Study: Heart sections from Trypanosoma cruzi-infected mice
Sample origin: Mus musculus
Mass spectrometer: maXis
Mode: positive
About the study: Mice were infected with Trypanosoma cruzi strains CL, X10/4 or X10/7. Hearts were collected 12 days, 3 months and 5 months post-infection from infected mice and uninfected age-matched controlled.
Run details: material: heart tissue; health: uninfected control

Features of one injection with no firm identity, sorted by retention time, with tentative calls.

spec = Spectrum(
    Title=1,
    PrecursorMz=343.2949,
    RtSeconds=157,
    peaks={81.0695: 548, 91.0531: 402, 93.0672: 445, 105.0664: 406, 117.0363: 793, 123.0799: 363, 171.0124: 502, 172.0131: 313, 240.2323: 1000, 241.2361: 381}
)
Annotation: Ion formula probably C19H39N2O3+. This scan alone may not settle the call.

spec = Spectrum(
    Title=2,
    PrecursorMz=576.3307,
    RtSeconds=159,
    peaks={85.0290: 38, 86.0960: (353, "C5H12N+"), 93.0691: (45, "C7H9+"), 104.1061: (105, "C5H14NO+"), 121.1006: 39, 123.0545: 36, 123.0776: 52, 124.9989: 313, 184.0725: 1000, 185.0813: (71, "C9H13O4+")}
)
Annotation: Ion C28H51NO9P+, likely [M+H]+ of C28H50NO9P; structure open. Class: Glycerophospholipids.

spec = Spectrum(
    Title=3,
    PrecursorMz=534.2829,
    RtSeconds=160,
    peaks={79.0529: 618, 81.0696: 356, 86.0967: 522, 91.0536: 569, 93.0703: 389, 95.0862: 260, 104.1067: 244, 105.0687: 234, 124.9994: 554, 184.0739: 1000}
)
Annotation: By mass alone: 104.1067 C5H14NO+, 95.0862 C7H11+, 93.0703 C7H9+, 91.0536 C7H7+, 86.0967 C5H12N+, 81.0696 C6H9+. Possible markers: 104.1067 (choline), 91.0536 (benzyl or tropylium). Candidate ion formulas, none certain: C25H45NO9P+, score 0.48. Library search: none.

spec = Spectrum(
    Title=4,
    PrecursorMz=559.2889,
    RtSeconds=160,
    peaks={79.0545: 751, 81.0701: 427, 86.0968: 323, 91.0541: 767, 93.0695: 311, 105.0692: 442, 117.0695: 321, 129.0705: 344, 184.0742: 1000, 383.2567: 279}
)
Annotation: Neutral losses: C6H8O6 to 383.2567. By mass alone: 129.0705 C10H9+, 117.0695 C9H9+, 105.0692 C8H9+, 93.0695 C7H9+, 91.0541 C7H7+, 86.0968 C5H12N+, 81.0701 C6H9+, 79.0545 C6H7+. Possible markers: 91.0541 (benzyl or tropylium). No formula scored well. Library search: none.

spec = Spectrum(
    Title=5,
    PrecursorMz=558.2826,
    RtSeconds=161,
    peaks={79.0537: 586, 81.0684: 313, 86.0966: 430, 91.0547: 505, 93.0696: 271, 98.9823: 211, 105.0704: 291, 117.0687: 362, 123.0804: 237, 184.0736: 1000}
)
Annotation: By mass alone: 105.0704 C8H9+, 93.0696 C7H9+, 91.0547 C7H7+, 86.0966 C5H12N+, 79.0537 C6H7+. Possible markers: 91.0547 (benzyl or tropylium). No formula scored well. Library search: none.

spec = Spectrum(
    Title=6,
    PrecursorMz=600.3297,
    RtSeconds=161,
    peaks={86.0956: (234, "C5H12N+"), 87.1005: 22, 104.1072: (81, "C5H14NO+"), 123.0805: (43, "C8H11O+"), 125.0007: 288, 184.0734: 1000, 185.0729: 48, 210.0900: 21, 597.3704: 21}
)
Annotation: Ion formula C30H51NO9P+; adduct and structure open. This scan alone may not settle the call.

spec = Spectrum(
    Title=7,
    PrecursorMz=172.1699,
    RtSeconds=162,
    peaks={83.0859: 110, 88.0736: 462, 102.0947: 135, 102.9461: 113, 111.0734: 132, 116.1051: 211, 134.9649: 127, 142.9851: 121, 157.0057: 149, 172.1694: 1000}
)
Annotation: Ion formula probably C10H22NO+. Some main peaks are unassigned, so the spectrum may be mixed.

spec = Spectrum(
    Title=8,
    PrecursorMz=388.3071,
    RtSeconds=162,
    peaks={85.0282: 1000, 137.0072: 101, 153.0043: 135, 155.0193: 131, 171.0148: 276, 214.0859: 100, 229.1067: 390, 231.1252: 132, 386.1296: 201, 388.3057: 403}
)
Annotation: Ion formula probably C21H42NO5+. This scan alone may not settle the call.

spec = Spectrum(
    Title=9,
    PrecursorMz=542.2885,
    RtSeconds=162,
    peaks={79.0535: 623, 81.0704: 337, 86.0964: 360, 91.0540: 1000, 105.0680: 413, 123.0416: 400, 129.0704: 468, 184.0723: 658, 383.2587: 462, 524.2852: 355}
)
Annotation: By mass alone: 129.0704 C10H9+, 91.0540 C7H7+, 86.0964 C5H12N+, 81.0704 C6H9+. Possible markers: 91.0540 (benzyl or tropylium). No formula scored well. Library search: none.

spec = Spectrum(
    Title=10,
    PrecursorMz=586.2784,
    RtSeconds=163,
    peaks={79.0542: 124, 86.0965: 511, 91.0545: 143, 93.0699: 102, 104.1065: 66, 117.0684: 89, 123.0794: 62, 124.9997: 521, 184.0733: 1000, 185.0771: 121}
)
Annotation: By mass alone: 104.1065 C5H14NO+, 93.0699 C7H9+, 91.0545 C7H7+, 86.0965 C5H12N+, 79.0542 C6H7+. No formula scored well. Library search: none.

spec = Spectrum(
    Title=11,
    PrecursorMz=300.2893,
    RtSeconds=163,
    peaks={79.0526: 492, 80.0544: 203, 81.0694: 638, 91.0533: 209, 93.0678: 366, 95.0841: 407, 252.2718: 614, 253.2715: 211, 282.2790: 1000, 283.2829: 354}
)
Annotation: Ion formula C18H38NO2+; adduct and structure open. This scan alone may not settle the call.

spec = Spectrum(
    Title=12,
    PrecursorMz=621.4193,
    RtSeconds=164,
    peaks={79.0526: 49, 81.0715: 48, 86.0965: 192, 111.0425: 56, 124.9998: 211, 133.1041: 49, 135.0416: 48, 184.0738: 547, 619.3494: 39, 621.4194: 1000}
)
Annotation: By mass alone: 86.0965 C5H12N+. No formula scored well. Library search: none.

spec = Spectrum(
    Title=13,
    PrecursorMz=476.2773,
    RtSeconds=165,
    peaks={79.0526: 324, 81.0699: (444, "C6H9+"), 91.0529: (221, "C7H7+"), 93.0681: 319, 95.0855: (279, "C7H11+"), 97.0642: (187, "C6H9O+"), 107.0837: 148, 123.0797: (187, "C8H11O+"), 133.1012: (145, "C10H13+"), 335.2593: (1000, "C21H35O3+")}
)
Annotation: Ion formula probably C23H43NO7P+.

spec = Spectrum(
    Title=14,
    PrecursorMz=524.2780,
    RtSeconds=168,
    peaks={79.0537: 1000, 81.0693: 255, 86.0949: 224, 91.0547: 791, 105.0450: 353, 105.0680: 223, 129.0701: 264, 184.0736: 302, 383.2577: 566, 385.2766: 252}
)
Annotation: Neutral losses: C2H8NO4P to 383.2577. By mass alone: 129.0701 C10H9+, 91.0547 C7H7+, 86.0949 C5H12N+, 81.0693 C6H9+, 79.0537 C6H7+. Possible markers: 91.0547 (benzyl or tropylium). Candidate ion formulas, none certain: C25H44NNaO7P+, score 0.14. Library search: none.

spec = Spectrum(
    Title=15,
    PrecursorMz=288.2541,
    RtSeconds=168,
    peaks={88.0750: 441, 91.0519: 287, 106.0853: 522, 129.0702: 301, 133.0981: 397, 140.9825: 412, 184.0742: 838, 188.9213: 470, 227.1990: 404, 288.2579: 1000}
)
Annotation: By mass alone: 106.0853 C4H12NO2+, 88.0750 C4H10NO+. No formula scored well. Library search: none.
